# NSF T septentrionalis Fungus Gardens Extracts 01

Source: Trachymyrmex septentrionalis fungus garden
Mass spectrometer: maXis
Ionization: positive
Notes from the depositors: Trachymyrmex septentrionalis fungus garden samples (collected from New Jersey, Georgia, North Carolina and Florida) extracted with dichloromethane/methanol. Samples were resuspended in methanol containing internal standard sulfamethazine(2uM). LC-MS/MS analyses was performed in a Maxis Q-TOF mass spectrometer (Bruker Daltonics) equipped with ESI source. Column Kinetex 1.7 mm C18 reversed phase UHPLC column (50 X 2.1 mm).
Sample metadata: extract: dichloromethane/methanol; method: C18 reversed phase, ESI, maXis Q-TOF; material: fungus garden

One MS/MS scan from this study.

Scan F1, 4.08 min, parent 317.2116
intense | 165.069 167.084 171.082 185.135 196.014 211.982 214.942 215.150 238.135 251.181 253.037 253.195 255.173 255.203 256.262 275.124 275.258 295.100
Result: Tentative composition C20H29O3+. Much of the strong signal is not assigned to this ion.
